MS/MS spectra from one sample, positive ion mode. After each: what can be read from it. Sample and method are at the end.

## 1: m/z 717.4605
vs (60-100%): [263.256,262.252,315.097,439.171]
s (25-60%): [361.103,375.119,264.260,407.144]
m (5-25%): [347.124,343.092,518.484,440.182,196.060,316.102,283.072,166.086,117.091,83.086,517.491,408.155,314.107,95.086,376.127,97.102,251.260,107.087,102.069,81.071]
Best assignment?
Low-mass fragments fit 117.091 C6H13O2+. Observed at 6.3 min.

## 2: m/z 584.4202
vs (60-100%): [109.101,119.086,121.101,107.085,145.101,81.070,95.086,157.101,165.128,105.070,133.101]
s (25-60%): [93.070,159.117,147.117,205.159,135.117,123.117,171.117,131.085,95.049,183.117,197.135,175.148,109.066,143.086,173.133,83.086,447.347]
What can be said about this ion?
Low-mass fragments fit 173.133 C13H17+, 171.117 C13H15+, 165.128 C11H17O+, 159.117 C12H15+, 157.101 C12H13+, 147.117 C11H15+, 145.101 C11H13+, 143.086 C11H11+, 135.117 C10H15+, 131.085 C10H11+, 123.117 C9H15+, 119.086 C9H11+, 109.101 C8H13+, 107.085 C8H11+, 105.070 C8H9+, 95.086 C7H11+, 95.049 C6H7O+, 93.070 C7H9+, 83.086 C6H11+, 81.070 C6H9+. Formula candidates: C38H54N3O2+ (score 0.17, explains 100%). Observed at 6.3 min.

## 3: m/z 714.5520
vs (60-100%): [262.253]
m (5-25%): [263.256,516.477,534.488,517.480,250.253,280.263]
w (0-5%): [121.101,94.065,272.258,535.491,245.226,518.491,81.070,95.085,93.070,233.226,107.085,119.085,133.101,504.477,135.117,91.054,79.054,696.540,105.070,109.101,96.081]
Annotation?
A weak lead: HexCer 34:2;O3, C40H75NO9, [M+H]+. Confidence 0.52. Observed at 6.3 min.
Assigned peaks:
81.070: C6H9+
94.065: C6H8N+
95.085: C7H11+
245.226: C18H29+
250.253: C17H32N+
262.253: C18H32N+
272.258: C16H34NO2+
280.263: C18H34NO+
516.477: C34H62NO2+
518.491: C34H64NO2+
534.488: C34H64NO3+

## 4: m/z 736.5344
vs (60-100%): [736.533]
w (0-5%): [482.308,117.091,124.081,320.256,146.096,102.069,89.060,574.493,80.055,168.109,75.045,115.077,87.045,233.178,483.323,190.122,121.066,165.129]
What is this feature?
A weak lead: HexCer 34:2;O3, C40H75NO9, [M+Na]+. Confidence 0.78. Observed at 6.3 min.
Assigned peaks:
75.045: C3H7O2+
87.045: C4H7O2+
117.091: C6H13O2+
146.096: C10H12N+
190.122: C12H16NO+
233.178: C15H23NO+•
320.256: C18H35NNaO2+
482.308: C24H45NNaO7+
736.533: C40H75NNaO9+ precursor

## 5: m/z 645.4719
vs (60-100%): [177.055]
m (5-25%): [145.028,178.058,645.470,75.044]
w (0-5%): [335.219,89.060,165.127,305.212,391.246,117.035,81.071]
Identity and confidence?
Tentative composition C39H65O7+. A better scan would help confirm this. Confidence 0.85. Observed at 6.4 min.
Assigned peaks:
75.044: C3H7O2+
145.028: C9H5O2+
177.055: C10H9O3+
645.470: C39H65O7+ precursor

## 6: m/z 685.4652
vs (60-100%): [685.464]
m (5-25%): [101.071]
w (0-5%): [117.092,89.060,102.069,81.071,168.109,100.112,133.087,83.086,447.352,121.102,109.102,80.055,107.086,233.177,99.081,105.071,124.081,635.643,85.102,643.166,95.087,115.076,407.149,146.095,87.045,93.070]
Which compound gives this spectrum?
Low-mass fragments fit 101.071 C4H9N2O+, 100.112 C6H14N+, 83.086 C6H11+. Observed at 6.4 min.

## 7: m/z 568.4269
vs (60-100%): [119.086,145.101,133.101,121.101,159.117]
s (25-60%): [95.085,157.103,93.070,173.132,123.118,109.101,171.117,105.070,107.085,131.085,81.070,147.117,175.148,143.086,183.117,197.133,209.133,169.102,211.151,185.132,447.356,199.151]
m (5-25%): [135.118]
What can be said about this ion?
Low-mass fragments fit 173.132 C13H17+, 171.117 C13H15+, 169.102 C13H13+, 159.117 C12H15+, 147.117 C11H15+, 145.101 C11H13+, 143.086 C11H11+, 131.085 C10H11+, 119.086 C9H11+, 109.101 C8H13+, 107.085 C8H11+, 105.070 C8H9+, 95.085 C7H11+, 93.070 C7H9+, 81.070 C6H9+. Observed at 6.4 min.

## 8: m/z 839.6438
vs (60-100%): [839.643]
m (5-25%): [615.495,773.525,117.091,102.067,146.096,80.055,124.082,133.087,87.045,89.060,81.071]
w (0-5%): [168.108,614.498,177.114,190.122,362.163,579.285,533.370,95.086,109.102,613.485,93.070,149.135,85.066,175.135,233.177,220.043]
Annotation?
Low-mass fragments fit 117.091 C6H13O2+, 95.086 C7H11+, 93.070 C7H9+, 89.060 C4H9O2+, 87.045 C4H7O2+. Commonly read as 89.060 (polyethylene glycol unit), though other structures fit. Observed at 6.4 min.

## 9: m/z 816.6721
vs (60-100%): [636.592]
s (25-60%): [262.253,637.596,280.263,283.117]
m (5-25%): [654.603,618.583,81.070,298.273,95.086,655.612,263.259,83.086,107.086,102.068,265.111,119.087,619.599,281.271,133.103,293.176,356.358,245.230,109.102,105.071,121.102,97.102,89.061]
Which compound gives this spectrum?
Low-mass fragments fit 107.086 C8H11+, 95.086 C7H11+, 83.086 C6H11+, 81.070 C6H9+. Observed at 6.4 min.

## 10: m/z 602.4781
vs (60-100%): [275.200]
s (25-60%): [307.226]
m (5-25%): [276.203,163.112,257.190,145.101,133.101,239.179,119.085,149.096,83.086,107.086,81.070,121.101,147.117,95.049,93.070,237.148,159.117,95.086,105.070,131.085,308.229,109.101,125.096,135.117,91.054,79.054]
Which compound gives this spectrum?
Tentative composition C37H64NO5+. Confidence 0.56. Observed at 6.4 min.
Assigned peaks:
79.054: C6H7+
81.070: C6H9+
83.086: C6H11+
91.054: C7H7+
93.070: C7H9+
95.049: C6H7O+
95.086: C7H11+
105.070: C8H9+
107.086: C8H11+
109.101: C8H13+
119.085: C9H11+
125.096: C8H13O+
131.085: C10H11+
135.117: C10H15+
145.101: C11H13+
147.117: C11H15+
149.096: C10H13O+
159.117: C12H15+
163.112: C11H15O+
237.148: C14H21O3+
239.179: C18H23+
257.190: C18H25O+
275.200: C18H27O2+
307.226: C19H31O3+

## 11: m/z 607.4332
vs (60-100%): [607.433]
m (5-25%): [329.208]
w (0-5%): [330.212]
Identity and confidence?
Tentative composition C37H60NaO5+. Observed at 6.4 min.
Assigned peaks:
329.208: C19H30NaO3+
607.433: C37H60NaO5+ precursor

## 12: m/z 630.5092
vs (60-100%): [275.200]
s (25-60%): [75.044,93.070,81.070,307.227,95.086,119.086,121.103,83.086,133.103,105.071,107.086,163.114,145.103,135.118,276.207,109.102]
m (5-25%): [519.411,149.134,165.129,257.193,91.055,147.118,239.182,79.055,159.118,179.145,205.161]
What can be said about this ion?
C39H68NO5+; most likely C39H64O5 as [M+NH4]+. No structure assigned. Confidence 0.76. Observed at 6.4 min.
Assigned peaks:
75.044: C3H7O2+
79.055: C6H7+
81.070: C6H9+
83.086: C6H11+
91.055: C7H7+
93.070: C7H9+
95.086: C7H11+
105.071: C8H9+
107.086: C8H11+
119.086: C9H11+
275.200: C18H27O2+
276.207: C18H28O2+•
307.227: C19H31O3+

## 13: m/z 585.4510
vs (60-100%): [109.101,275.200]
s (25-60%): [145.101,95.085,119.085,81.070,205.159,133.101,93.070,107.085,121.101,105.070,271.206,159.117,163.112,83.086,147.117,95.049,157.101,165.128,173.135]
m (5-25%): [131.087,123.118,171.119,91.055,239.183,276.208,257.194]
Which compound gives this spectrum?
Tentative composition C37H61O5+. A better scan would help confirm this. Confidence 0.89. Observed at 6.4 min.
Assigned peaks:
81.070: C6H9+
83.086: C6H11+
91.055: C7H7+
93.070: C7H9+
95.049: C6H7O+
95.085: C7H11+
105.070: C8H9+
107.085: C8H11+
109.101: C8H13+
119.085: C9H11+
145.101: C11H13+
147.117: C11H15+
157.101: C12H13+
159.117: C12H15+
163.112: C11H15O+
165.128: C11H17O+
205.159: C14H21O+
271.206: C19H27O+
275.200: C18H27O2+
276.208: C18H28O2+•

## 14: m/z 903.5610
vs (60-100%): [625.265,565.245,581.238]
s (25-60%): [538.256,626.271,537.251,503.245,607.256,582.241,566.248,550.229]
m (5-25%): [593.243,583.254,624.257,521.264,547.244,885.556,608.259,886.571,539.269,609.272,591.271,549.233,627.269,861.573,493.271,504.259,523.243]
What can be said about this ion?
Tentative composition C55H75N4O7+. A better scan would help confirm this. Confidence 0.76. Observed at 6.5 min.
Ranked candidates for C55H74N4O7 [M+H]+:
C=Cc1c(C)c2cc3nc(c4c5nc(cc6[nH]c(cc1[nH]2)c(C)c6CC)C(C)=C5C(=O)OC4(O)C(=O)OC)C(CCC(=O)OCC=C(C)CCCC(C)CCCC(C)CCCC(C)C)C3C 0.10
not listed 0.90
Assigned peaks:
493.271: C29H37N2O5+
504.259: C25H36N4O7+•
521.264: C30H37N2O6+
523.243: C29H35N2O7+
538.256: C29H36N3O7+
539.269: C37H35N2O2+
547.244: C31H35N2O7+
549.233: C29H33N4O7+
565.245: C33H33N4O5+
581.238: C33H33N4O6+
583.254: C33H35N4O6+
591.271: C36H37N3O5+•
593.243: C36H35NO7+•
607.256: C35H35N4O6+
609.272: C35H37N4O6+
624.257: C35H36N4O7+•
625.265: C35H37N4O7+
626.271: C35H38N4O7+•
885.556: C55H73N4O6+

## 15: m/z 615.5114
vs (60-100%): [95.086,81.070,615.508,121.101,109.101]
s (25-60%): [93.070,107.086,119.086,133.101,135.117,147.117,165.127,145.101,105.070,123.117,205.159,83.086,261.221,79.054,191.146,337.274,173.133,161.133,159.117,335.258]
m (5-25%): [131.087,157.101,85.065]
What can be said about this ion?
Formula candidates: C36H72O5P+ (score 0.55, explains 96%); C38H67N2O4+ (score 0.21, explains 96%); C41H68NaO2+ (score 0.21, explains 92%). If right, neutral C36H71O5P, [M+H]+. Under C36H72O5P+: main product ions: 261.221 C18H29O+, 205.159 C14H21O+, 173.133 C13H17+, 165.127 C11H17O+, 161.133 C12H17+, 159.117 C12H15+, 157.101 C12H13+, 147.117 C11H15+, 145.101 C11H13+, 135.117 C10H15+, 123.117 C9H15+, 119.086 C9H11+, 109.101 C8H13+, 107.086 C8H11+, 105.070 C8H9+, 95.086 C7H11+, 93.070 C7H9+, 85.065 C5H9O+, 83.086 C6H11+, 81.070 C6H9+, 79.054 C6H7+. Observed at 6.5 min.

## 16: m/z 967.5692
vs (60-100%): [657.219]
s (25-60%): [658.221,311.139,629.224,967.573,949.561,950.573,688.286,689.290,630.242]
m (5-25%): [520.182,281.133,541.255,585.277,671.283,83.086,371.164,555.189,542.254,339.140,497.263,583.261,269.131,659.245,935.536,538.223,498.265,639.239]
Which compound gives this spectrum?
Mass differences fit H2O to 949.561. Observed at 6.5 min.

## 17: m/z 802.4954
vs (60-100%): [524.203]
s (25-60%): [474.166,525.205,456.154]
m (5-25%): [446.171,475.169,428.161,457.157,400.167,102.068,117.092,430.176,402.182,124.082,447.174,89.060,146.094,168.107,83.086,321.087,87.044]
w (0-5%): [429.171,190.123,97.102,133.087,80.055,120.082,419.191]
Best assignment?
Low-mass fragments fit 89.060 C4H9O2+, 87.044 C4H7O2+, 83.086 C6H11+. Observed at 6.5 min.

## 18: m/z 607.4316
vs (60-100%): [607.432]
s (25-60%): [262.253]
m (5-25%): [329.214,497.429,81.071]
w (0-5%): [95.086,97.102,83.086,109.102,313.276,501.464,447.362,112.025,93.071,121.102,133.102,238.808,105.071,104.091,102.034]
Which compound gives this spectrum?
Tentative composition C37H60NaO5+. This ion alone may not settle the call. Observed at 6.5 min.

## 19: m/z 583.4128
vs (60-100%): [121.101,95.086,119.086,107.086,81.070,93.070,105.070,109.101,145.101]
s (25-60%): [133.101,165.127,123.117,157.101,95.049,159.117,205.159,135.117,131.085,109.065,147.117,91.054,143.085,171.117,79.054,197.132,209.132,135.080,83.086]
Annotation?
C40H55O3+; most likely C40H54O3 as [M+H]+. No structure assigned. A better scan would help confirm this. Confidence 0.73. Observed at 6.5 min.
Assigned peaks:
79.054: C6H7+
81.070: C6H9+
83.086: C6H11+
91.054: C7H7+
93.070: C7H9+
95.049: C6H7O+
95.086: C7H11+
105.070: C8H9+
107.086: C8H11+
109.065: C7H9O+
109.101: C8H13+
119.086: C9H11+
123.117: C9H15+
131.085: C10H11+
135.080: C9H11O+
135.117: C10H15+
143.085: C11H11+
145.101: C11H13+
147.117: C11H15+
157.101: C12H13+
159.117: C12H15+
165.127: C11H17O+
171.117: C13H15+
197.132: C15H17+
205.159: C14H21O+
209.132: C16H17+

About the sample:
Organism or sample type: Zea mays
Mass spectrometer: Q-Exactive
Preparation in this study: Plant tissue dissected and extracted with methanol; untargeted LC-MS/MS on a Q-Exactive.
Material: corn plant tissue
Extract: methanol
Treatment: untreated control
Dataset: Corn-Bacillus Interaction V
MassIVE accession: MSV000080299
